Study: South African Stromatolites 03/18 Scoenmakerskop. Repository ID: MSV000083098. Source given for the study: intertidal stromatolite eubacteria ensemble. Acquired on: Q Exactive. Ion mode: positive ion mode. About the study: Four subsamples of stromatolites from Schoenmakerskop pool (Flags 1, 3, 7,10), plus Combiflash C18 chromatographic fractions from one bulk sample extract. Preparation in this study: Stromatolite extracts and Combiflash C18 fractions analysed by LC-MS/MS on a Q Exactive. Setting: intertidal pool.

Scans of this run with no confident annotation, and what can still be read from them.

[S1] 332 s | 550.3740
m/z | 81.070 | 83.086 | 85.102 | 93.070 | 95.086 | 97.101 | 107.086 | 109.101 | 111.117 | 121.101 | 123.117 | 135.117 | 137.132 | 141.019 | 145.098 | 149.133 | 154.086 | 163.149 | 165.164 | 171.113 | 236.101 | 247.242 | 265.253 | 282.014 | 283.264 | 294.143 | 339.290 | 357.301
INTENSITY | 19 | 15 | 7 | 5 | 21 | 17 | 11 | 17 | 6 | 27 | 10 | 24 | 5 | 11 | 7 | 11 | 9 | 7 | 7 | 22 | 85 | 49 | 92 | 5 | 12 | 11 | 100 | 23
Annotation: Low-mass fragments fit 165.164 C12H21+, 163.149 C12H19+, 154.086 C8H12NO2+, 149.133 C11H17+, 145.098 C6H13N2O2+, 141.019 C6H5O4+, 137.132 C10H17+, 135.117 C10H15+, 123.117 C9H15+, 121.101 C9H13+, 111.117 C8H15+, 109.101 C8H13+, 107.086 C8H11+, 97.101 C7H13+, 95.086 C7H11+, 93.070 C7H9+, 85.102 C6H13+, 83.086 C6H11+, 81.070 C6H9+. No confident formula. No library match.

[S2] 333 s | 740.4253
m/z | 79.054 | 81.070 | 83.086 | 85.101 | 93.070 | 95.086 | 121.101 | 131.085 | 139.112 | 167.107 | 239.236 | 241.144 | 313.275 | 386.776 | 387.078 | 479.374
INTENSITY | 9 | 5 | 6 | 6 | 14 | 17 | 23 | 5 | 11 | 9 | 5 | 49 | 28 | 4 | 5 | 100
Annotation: Ion C35H66NO13S+, likely [M+NH4]+ of C35H62O13S; structure open. Likely class: Glycerolipids.
Peaks: 479.374 C29H51O5+ | 313.275 C19H37O3+ | 241.144 C13H21O4+ | 239.236 C16H31O+ | 167.107 C10H15O2+ | 139.112 C9H15O+ | 131.085 C10H11+ | 121.101 C9H13+ | 95.086 C7H11+ | 93.070 C7H9+ | 85.101 C6H13+ | 83.086 C6H11+ | 81.070 C6H9+ | 79.054 C6H7+

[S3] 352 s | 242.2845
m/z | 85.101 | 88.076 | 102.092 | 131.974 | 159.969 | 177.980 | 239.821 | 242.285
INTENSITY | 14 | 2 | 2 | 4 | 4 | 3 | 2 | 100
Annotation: Ion formula C16H36N+; adduct and structure open.

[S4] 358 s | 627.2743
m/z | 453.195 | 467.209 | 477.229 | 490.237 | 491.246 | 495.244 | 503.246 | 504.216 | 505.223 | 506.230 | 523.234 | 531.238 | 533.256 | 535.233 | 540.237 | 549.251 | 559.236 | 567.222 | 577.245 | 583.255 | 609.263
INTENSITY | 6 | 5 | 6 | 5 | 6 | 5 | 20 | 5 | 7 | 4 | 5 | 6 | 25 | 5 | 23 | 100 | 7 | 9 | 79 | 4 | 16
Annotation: Mass differences fit H2O to 609.263. Candidate ion formulas, none certain: C33H40FN2O9+ (93% of fragment height). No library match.

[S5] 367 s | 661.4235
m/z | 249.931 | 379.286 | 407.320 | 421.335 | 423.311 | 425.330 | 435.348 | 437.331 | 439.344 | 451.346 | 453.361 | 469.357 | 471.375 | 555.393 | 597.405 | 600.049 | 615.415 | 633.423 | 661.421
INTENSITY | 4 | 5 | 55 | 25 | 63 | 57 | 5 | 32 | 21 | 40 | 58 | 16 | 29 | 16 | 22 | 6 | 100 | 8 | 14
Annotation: Candidate ion formulas, none certain: C40H57N2O6+ (92% of fragment height). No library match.

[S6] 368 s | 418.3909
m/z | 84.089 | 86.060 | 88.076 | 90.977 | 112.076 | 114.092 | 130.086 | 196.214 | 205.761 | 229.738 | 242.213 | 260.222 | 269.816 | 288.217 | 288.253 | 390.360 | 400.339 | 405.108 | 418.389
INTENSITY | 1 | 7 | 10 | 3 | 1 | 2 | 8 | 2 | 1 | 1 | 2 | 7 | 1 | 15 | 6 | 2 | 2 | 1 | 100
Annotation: Mass differences fit C2H4 to 390.360. Low-mass fragments fit 130.086 C6H12NO2+, 114.092 C6H12NO+, 112.076 C6H10NO+, 88.076 C4H10NO+, 86.060 C4H8NO+. No confident formula. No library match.

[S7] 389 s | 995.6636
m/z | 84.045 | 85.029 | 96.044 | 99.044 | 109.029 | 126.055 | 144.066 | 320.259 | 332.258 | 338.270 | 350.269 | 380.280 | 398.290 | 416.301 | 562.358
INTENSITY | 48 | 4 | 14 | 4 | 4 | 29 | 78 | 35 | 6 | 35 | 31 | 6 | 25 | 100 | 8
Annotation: Low-mass fragments fit 144.066 C6H10NO3+, 126.055 C6H8NO2+, 96.044 C5H6NO+, 84.045 C4H6NO+. No confident formula. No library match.

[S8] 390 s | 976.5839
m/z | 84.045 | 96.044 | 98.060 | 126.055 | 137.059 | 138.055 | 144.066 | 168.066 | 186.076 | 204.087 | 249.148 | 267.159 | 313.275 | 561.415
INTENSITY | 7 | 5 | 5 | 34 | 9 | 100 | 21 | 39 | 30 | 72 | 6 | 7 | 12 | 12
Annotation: Low-mass fragments fit 168.066 C8H10NO3+, 144.066 C6H10NO3+, 138.055 C7H8NO2+, 126.055 C6H8NO2+, 84.045 C4H6NO+. No confident formula. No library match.

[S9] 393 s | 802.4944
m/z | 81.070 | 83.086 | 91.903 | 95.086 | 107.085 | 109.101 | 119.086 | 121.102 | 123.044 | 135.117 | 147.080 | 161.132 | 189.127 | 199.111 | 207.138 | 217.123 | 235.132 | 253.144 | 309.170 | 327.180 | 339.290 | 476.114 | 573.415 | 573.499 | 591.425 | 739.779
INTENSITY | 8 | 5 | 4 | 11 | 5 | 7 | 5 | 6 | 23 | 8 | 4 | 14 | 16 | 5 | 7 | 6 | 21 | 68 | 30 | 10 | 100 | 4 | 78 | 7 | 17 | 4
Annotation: Low-mass fragments fit 161.132 C12H17+, 135.117 C10H15+, 123.044 C7H7O2+, 121.102 C9H13+, 109.101 C8H13+, 107.085 C8H11+, 95.086 C7H11+, 83.086 C6H11+, 81.070 C6H9+. No confident formula. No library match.

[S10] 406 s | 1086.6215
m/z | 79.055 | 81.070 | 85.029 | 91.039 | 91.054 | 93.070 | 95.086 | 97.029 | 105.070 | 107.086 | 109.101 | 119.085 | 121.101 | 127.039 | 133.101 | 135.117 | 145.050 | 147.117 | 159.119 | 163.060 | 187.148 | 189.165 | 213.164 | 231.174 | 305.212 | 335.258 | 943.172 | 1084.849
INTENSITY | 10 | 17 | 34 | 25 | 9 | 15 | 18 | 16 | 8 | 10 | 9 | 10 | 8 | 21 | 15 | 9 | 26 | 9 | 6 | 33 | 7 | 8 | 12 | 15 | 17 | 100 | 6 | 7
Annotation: Tentative composition C55H92NO20+.
Peaks: 335.258 C21H35O3+ | 305.212 C19H29O3+ | 231.174 C16H23O+ | 213.164 C16H21+ | 189.165 C14H21+ | 187.148 C14H19+ | 163.060 C6H11O5+ | 147.117 C11H15+ | 145.050 C6H9O4+ | 135.117 C10H15+ | 133.101 C10H13+ | 127.039 C6H7O3+ | 121.101 C9H13+ | 119.085 C9H11+ | 109.101 C8H13+ | 107.086 C8H11+ | 105.070 C8H9+ | 97.029 C5H5O2+ | 95.086 C7H11+ | 93.070 C7H9+ | 91.054 C7H7+ | 91.039 C3H7O3+ | 85.029 C4H5O2+ | 81.070 C6H9+ | 79.055 C6H7+

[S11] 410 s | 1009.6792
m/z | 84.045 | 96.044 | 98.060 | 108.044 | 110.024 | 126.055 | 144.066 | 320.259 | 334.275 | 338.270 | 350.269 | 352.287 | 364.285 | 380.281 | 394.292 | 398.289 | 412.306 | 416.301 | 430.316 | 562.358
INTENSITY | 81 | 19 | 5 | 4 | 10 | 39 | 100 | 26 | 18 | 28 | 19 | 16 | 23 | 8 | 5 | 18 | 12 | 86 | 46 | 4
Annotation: Low-mass fragments fit 144.066 C6H10NO3+, 126.055 C6H8NO2+, 110.024 C5H4NO2+, 98.060 C5H8NO+, 96.044 C5H6NO+, 84.045 C4H6NO+. No confident formula. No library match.

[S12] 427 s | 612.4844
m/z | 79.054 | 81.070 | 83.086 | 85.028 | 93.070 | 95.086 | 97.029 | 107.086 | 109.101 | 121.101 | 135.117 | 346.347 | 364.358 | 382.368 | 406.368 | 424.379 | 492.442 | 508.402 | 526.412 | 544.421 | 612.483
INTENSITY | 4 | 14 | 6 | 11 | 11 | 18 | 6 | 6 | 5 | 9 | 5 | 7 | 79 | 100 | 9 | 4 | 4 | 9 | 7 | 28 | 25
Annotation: A weak lead: HexCer 29:1;O2, C35H67NO8, [M+H-H2O]+.
Peaks: 612.483 C35H66NO7+ (precursor) | 544.421 C30H58NO7+ (C5H8 lost) | 526.412 C30H56NO6+ (C5H10O lost) | 508.402 C30H54NO5+ (C5H12O2 lost) | 492.442 C31H58NO3+ (C4H8O4 lost) | 424.379 C26H50NO3+ (C9H16O4 lost) | 406.368 C26H48NO2+ | 382.368 C24H48NO2+ | 364.358 C24H46NO+ | 346.347 C24H44N+ | 135.117 C10H15+ | 121.101 C9H13+ | 109.101 C8H13+ | 107.086 C8H11+ | 97.029 C5H5O2+ | 95.086 C7H11+ | 93.070 C7H9+ | 85.028 C4H5O2+ | 83.086 C6H11+ | 81.070 C6H9+ | 79.054 C6H7+

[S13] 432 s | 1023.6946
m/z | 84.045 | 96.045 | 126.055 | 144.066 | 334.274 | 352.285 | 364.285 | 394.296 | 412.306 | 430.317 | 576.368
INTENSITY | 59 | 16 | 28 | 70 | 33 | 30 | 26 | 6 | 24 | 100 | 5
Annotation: Low-mass fragments fit 144.066 C6H10NO3+, 126.055 C6H8NO2+, 96.045 C5H6NO+, 84.045 C4H6NO+. No confident formula. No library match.

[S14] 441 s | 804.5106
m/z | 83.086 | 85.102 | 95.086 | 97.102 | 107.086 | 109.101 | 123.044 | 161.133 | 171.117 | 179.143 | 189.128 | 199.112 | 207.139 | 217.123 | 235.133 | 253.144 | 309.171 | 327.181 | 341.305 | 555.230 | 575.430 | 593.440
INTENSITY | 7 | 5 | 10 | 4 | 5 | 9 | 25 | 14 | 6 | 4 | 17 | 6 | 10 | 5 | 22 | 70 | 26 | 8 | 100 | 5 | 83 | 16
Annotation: Low-mass fragments fit 171.117 C13H15+, 161.133 C12H17+, 123.044 C7H7O2+, 109.101 C8H13+, 107.086 C8H11+, 95.086 C7H11+, 85.102 C6H13+, 83.086 C6H11+. No confident formula. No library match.

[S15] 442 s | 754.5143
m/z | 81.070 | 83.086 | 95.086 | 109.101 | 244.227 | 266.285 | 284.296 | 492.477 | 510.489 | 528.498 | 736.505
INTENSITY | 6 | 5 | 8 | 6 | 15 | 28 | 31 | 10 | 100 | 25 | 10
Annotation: Tentative composition C41H72NO11+. This scan alone may not settle the call.
Peaks: 528.498 C32H66NO4+ | 510.489 C32H64NO3+ | 492.477 C32H62NO2+ | 284.296 C18H38NO+ | 266.285 C18H36N+ | 244.227 C14H30NO2+ | 109.101 C8H13+ | 95.086 C7H11+ | 83.086 C6H11+ | 81.070 C6H9+

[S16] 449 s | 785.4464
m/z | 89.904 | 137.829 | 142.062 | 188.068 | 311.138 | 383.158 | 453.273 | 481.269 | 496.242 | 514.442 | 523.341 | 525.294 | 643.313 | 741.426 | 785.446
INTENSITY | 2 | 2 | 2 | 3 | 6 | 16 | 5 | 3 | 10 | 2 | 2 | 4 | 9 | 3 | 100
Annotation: Ion C43H62N4NaO8+, likely [M+Na]+ of C43H62N4O8; structure open. Another ion of the same compound would help confirm this.
Peaks: 785.446 C43H62N4NaO8+ (precursor) | 643.313 C34H44N4NaO7+ (C9H18O lost) | 514.442 C37H56N+ | 496.242 C25H35N3NaO6+ | 188.068 C9H11NNaO2+ | 142.062 C5H8N3O2+

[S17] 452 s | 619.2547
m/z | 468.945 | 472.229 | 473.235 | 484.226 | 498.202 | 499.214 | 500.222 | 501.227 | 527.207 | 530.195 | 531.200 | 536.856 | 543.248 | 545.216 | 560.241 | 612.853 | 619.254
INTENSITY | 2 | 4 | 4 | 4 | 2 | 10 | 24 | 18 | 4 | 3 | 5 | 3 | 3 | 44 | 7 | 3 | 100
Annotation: Ion C36H35N4O6+, likely [M+H]+ of C36H34N4O6; structure open.

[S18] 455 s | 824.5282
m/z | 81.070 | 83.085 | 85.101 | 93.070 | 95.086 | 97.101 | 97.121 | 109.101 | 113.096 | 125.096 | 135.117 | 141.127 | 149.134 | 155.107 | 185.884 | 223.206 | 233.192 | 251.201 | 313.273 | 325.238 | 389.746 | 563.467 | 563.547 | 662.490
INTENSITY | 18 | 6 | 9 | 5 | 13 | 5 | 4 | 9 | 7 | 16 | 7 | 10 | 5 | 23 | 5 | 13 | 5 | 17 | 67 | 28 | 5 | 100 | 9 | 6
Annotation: Low-mass fragments fit 155.107 C9H15O2+, 141.127 C9H17O+, 135.117 C10H15+, 125.096 C8H13O+, 109.101 C8H13+, 97.101 C7H13+, 95.086 C7H11+, 85.101 C6H13+, 83.085 C6H11+, 81.070 C6H9+. No confident formula. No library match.

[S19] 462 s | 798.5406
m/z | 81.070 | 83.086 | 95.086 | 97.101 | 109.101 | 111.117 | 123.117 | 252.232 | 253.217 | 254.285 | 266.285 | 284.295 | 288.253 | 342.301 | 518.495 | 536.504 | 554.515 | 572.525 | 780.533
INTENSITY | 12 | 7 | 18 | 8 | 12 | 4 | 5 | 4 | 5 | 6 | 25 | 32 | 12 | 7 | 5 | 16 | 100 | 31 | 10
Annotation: A weak lead: SHexCer 34:0;O3, C40H79NO12S, [M+H]+.
Peaks: 780.533 C40H78NO11S+ (H2O lost) | 554.515 C34H68NO4+ | 536.504 C34H66NO3+ | 518.495 C34H64NO2+ | 342.301 C20H40NO3+ | 288.253 C16H34NO3+ | 284.295 C18H38NO+ | 266.285 C18H36N+ | 254.285 C17H36N+ | 253.217 C16H29O2+ | 252.232 C16H30NO+ | 123.117 C9H15+ | 111.117 C8H15+ | 109.101 C8H13+ | 97.101 C7H13+ | 95.086 C7H11+ | 83.086 C6H11+ | 81.070 C6H9+
